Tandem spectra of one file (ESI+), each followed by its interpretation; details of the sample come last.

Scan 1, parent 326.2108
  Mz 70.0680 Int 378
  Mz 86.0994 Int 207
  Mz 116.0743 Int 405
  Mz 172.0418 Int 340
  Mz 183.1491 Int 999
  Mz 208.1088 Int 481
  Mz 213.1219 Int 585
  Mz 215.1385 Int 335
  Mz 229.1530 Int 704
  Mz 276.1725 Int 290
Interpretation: Likely formula C16H27N3O4 ([M+H]+, ion C16H28N3O4+). A better scan would help confirm this. Elutes at 131 s.
Possible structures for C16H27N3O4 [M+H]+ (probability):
Pro-Ile-Pro, CCC(C)C(NC(=O)C1CCCN1)C(=O)N1CCCC1C(=O)O 15%
Pro-Leu-Pro, CC(C)CC(NC(=O)C1CCCN1)C(=O)N1CCCC1C(=O)O 13%
Pro-Pro-Ile, CCC(C)C(NC(=O)C1CCCN1C(=O)C1CCCN1)C(=O)O 3%
not listed 69%
Annotated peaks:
276.1725: C15H22N3O2+
229.1530: C11H21N2O3+
215.1385: C10H19N2O3+
213.1219: C10H17N2O3+
208.1088: C10H14N3O2+
183.1491: C10H19N2O+

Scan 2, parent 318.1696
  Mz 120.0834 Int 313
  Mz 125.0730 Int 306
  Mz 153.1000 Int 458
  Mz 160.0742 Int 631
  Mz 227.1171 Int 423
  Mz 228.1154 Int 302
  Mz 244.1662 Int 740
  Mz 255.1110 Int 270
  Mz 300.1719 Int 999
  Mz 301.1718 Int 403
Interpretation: Ion formula probably C18H24NO4+. A better scan would help confirm this. Much of the strong signal is not assigned to this ion. Elutes at 127 s.

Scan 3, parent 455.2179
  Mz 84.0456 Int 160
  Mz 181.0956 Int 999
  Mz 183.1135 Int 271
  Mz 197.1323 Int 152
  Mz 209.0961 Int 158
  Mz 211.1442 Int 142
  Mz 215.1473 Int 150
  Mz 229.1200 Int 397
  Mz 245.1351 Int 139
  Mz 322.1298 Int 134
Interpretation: Likely formula C20H30N4O8 ([M+H]+, ion C20H31N4O8+). A better scan would help confirm this. Elutes at 134 s.
Possible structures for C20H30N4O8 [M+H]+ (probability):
CC(C)C(NC(=O)C1CCCN1C(=O)C(CCC(=O)O)NC(=O)C1CCC(=O)N1)C(=O)O (in silico) 18%
not listed 82%
Annotated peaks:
322.1298: C16H20NO6+
211.1442: C11H19N2O2+
209.0961: C15H13O+
197.1323: C15H17+
183.1135: C9H15N2O2+
181.0956: C9H13N2O2+
84.0456: C4H6NO+

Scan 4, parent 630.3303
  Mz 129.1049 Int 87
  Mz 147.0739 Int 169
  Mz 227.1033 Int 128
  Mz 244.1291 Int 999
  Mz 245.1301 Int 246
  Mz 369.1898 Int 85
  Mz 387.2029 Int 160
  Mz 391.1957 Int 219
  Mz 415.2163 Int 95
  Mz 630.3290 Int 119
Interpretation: Likely formula C30H43N7O8 ([M+H]+, ion C30H44N7O8+). Likely class: Polypeptides. A better scan would help confirm this. Elutes at 138 s.
Possible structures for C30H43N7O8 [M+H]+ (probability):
NCCCCC(NC(=O)C1CCC(=O)N1)C(=O)NC(Cc1ccccc1)C(=O)N1CCCC1C(=O)NC(CCC(N)=O)C(=O)O (in silico) 20%
not listed 80%

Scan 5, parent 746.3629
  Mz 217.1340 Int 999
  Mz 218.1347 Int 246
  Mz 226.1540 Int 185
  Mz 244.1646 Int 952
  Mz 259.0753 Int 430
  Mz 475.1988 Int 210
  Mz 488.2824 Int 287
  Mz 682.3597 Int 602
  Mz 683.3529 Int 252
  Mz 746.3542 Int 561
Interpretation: Ion formula probably C35H52N7O9S+. A better scan would help confirm this. Elutes at 140 s.
Possible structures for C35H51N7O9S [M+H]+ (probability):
CS(=O)CCC(NC(=O)C1CCC(=O)N1)C(=O)N1CCCC1C(=O)NC(Cc1ccccc1)C(=O)N1CCCC1C(=O)NC(CCCCN)C(=O)O (in silico) 10%
not listed 90%
Annotated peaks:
746.3542: C35H52N7O9S+ precursor
244.1646: C11H22N3O3+
226.1540: C11H20N3O2+
217.1340: C13H17N2O+

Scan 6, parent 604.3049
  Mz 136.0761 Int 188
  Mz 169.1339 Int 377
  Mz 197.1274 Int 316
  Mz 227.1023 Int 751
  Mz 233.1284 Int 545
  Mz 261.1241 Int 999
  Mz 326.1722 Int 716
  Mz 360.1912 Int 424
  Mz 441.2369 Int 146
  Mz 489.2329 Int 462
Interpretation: [M+H]+ of C29H41N5O9; probably beta-casochemotide-1, CC(C)C(NC(=O)C1CCCN1C(=O)C(N)Cc1ccc(O)cc1)C(=O)NC(CCC(=O)O)C(=O)N1CCCC1C(=O)O or a near isomer. Likely class: Polypeptides. Elutes at 138 s.
Possible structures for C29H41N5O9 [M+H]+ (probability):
beta-casochemotide-1, CC(C)C(NC(=O)C1CCCN1C(=O)C(N)Cc1ccc(O)cc1)C(=O)NC(CCC(=O)O)C(=O)N1CCCC1C(=O)O 73%
not listed 27%
Annotated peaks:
489.2329: C24H33N4O7+
261.1241: C14H17N2O3+
233.1284: C13H17N2O2+
227.1023: C10H15N2O4+
197.1274: C10H17N2O2+
169.1339: C9H17N2O+
136.0761: C8H10NO+

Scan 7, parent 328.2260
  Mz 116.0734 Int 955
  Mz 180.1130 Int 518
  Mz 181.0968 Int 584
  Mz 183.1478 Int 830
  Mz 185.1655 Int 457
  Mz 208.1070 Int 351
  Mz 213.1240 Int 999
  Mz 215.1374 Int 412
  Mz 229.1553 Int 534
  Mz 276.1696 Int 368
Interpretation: Ion formula probably C16H30N3O4+. A better scan would help confirm this. Elutes at 129 s.
Possible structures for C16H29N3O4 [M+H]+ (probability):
Diprotin B, CC(C)CC(NC(=O)C1CCCN1C(=O)C(N)C(C)C)C(=O)O 17%
CCC(C)C(NC(=O)C1CCCN1C(=O)C(N)C(C)C)C(=O)O 16%
Ile-Pro-Val, CCC(C)C(N)C(=O)N1CCCC1C(=O)NC(C(=O)O)C(C)C 4%
not listed 63%
Annotated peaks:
276.1696: C15H22N3O2+
229.1553: C11H21N2O3+
215.1374: C10H19N2O3+
213.1240: C10H17N2O3+
185.1655: C10H21N2O+
183.1478: C10H19N2O+
181.0968: C9H13N2O2+
180.1130: C9H14N3O+

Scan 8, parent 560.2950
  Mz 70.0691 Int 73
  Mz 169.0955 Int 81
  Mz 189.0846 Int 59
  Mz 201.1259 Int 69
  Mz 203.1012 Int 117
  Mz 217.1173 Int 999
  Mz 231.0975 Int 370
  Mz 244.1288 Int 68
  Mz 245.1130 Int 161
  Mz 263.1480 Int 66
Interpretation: Likely formula C24H41N5O10 ([M+H]+, ion C24H42N5O10+). Likely class: Polypeptides. A better scan would help confirm this. Elutes at 133 s.
Possible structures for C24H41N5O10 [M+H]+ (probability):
CCC(C)C(NC(=O)C(CCC(=O)O)NC(=O)C(N)C(C)O)C(=O)N1CCCC1C(=O)NC(C(=O)O)C(C)O (in silico) 11%
CC(C)CC(NC(=O)C(CCC(=O)O)NC(=O)C(N)C(C)O)C(=O)N1CCCC1C(=O)NC(C(=O)O)C(C)O (in silico) 7%
not listed 82%
Annotated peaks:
245.1130: C10H17N2O5+
244.1288: C10H18N3O4+
231.0975: C9H15N2O5+
217.1173: C9H17N2O4+

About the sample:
Organism: Pseudomonas aeruginosa
Instrument: microTOF LC
Preparation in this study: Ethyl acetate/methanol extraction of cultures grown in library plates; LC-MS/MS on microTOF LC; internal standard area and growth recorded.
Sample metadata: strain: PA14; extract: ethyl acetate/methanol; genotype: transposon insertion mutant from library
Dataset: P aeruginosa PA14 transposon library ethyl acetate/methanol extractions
